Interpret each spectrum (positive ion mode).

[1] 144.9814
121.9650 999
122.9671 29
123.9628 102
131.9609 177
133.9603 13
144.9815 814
Reads as inorganic or metal-containing ion. RT = 603 s

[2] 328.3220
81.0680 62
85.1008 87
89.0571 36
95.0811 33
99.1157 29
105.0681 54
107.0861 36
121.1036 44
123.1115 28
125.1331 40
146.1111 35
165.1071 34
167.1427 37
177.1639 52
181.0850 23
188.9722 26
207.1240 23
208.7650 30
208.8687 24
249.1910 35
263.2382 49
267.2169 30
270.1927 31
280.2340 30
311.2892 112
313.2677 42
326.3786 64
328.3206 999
Tentative composition C20H42NO2+. RT = 603 s

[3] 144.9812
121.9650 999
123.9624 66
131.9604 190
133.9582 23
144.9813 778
Reads as inorganic or metal-containing ion. RT = 604 s

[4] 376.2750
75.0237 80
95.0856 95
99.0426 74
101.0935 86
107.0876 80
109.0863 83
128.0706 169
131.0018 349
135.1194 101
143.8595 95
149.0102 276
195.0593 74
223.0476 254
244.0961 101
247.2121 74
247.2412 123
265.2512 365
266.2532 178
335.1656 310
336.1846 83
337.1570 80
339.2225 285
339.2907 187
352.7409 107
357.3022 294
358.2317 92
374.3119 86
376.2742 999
Fragments with one fitting formula: 128.0706 C6H10NO2+, 95.0856 C7H11+. RT = 607 s

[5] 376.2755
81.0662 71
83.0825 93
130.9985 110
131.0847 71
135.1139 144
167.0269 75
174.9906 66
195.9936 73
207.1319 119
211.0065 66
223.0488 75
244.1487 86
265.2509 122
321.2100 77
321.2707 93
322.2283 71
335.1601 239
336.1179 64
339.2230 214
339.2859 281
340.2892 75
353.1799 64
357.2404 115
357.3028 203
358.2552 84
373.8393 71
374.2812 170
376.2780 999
Fragments with one fitting formula: 131.0847 C10H11+. RT = 608 s

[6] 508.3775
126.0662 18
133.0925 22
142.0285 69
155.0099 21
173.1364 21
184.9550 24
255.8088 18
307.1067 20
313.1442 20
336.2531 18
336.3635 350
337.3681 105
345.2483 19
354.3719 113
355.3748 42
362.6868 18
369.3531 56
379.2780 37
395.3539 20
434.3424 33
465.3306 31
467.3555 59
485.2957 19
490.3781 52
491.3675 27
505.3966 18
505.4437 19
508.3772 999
The ion is C26H55NO6P+. RT = 610 s

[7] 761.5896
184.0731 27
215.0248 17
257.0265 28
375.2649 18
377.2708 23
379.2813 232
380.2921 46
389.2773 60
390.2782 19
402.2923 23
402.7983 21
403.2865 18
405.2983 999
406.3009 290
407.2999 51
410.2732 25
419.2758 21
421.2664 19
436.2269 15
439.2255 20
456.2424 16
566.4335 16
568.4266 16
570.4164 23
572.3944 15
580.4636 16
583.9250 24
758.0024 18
Tentative composition C42H83NO8P+. What was isolated is the M+1 isotope of that ion. RT = 610 s

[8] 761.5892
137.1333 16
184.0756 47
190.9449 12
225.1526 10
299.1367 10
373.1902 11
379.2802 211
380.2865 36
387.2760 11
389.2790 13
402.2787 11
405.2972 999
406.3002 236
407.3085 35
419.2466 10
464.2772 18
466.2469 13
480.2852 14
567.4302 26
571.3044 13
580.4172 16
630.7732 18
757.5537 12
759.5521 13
Tentative composition C42H83NO8P+. What was isolated is the M+1 isotope of that ion. RT = 611 s

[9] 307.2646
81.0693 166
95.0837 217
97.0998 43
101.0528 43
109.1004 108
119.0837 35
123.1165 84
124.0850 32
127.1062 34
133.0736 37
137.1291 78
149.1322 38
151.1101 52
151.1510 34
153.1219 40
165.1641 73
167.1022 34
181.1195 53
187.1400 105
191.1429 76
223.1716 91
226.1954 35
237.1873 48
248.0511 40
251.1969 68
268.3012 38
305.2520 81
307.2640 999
Fragments with one fitting formula: 149.1322 C11H17+, 123.1165 C9H15+, 81.0693 C6H9+. RT = 613 s

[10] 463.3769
83.0850 103 "C6H11+"
97.0983 87
111.1167 116 "C8H15+"
162.1067 52
163.1136 66
165.0911 481 "C10H13O2+"
166.0951 54
175.1122 63
177.0935 80
189.2425 52
191.1047 95
248.0515 54
259.0424 52
281.9621 58
292.2939 61
303.0936 54
330.9974 54
349.0379 57
361.1733 58
399.3165 75
414.2255 61
427.3562 999 "C29H47O2+ (2 H2O lost)"
428.3611 253
441.0200 63
445.3611 87
461.3266 172
461.8134 55
463.3811 78 "C29H51O4+ precursor"
Tentative composition C29H51O4+. A better scan would help confirm this. RT = 613 s

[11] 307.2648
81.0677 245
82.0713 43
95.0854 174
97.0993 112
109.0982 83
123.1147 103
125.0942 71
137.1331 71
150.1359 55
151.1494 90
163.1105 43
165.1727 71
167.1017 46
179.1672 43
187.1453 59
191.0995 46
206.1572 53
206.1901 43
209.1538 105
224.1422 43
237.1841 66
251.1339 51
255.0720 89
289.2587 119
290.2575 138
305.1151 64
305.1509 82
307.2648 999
Fragments with one fitting formula: 95.0854 C7H11+. RT = 614 s

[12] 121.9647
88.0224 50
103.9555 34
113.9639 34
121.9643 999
Reads as inorganic or metal-containing ion. RT = 615 s

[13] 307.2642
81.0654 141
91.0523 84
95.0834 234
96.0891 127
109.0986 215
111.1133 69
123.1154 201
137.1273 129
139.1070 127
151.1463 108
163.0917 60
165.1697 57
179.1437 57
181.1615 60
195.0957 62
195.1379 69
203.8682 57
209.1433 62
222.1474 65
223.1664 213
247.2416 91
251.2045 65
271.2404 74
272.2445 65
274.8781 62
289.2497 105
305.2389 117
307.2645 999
Precursor loses C2H4O2 to 247.2416. RT = 615 s

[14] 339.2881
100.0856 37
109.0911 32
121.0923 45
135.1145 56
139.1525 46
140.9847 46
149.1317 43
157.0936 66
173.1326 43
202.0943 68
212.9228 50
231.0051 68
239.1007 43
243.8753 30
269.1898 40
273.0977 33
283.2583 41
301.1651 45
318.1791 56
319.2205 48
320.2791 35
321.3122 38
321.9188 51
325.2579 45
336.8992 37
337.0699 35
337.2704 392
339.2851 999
Fragments with one fitting formula: 149.1317 C11H17+. RT = 615 s

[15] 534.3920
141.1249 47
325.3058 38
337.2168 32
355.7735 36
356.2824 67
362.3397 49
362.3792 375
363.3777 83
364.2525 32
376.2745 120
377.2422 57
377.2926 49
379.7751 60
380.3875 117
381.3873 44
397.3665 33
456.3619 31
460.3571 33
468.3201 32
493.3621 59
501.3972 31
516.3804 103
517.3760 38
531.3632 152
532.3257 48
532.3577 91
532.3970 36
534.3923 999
Precursor loses H2O to 516.3804. RT = 616 s

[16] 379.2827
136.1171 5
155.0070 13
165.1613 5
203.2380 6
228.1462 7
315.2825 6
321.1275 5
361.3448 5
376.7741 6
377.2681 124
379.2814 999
Tentative composition C21H40NaO4+. A better scan would help confirm this. RT = 616 s

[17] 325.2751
81.0703 155 "C6H9+"
91.0506 65
93.0692 91 "C7H9+"
95.0853 119 "C7H11+"
99.0789 67
108.0883 83
112.0488 96
117.0889 72
125.1018 93
132.0838 70
135.1137 145
141.1196 83
149.1319 54 "C11H17+"
153.1280 106
169.1187 114
169.1559 52
183.1353 104
188.1519 54
195.1150 75
196.1447 67
243.0991 62
251.2335 52
261.2242 65
279.2310 999 "C18H31O2+ (C2H6O lost)"
280.2348 160
299.2549 75
306.1967 75
325.2779 153
Tentative composition C20H37O3+. A better scan would help confirm this. RT = 616 s

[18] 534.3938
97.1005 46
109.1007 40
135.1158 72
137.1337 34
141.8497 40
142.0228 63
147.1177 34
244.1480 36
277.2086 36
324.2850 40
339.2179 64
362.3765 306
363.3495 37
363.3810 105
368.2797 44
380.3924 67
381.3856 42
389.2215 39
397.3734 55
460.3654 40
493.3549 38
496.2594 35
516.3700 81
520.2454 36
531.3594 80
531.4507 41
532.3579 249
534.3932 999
Fragments with one fitting formula: 135.1158 C10H15+, 109.1007 C8H13+, 97.1005 C7H13+. RT = 617 s

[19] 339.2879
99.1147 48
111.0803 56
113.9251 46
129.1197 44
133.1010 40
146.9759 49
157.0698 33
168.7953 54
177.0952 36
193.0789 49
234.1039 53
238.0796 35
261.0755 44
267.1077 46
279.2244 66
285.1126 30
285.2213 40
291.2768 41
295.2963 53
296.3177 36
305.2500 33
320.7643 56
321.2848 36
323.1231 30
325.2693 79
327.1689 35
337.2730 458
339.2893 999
Tentative composition C21H39O3+. A better scan would help confirm this. RT = 618 s

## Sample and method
Organism or sample type: Mus musculus
MS platform: maXis
Study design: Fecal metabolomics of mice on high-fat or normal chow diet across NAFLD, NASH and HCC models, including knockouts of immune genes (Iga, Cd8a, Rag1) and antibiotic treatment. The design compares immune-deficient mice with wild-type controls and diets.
Extract: ethanol-water (9:1)
Genotype: Iga knockout
Method: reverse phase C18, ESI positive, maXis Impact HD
Material: feces
Treatment: high-fat diet
Time: 6 months
Strain: C57Bl/6
Antibiotics: none
Health: NASH, obesity, no IgA
Data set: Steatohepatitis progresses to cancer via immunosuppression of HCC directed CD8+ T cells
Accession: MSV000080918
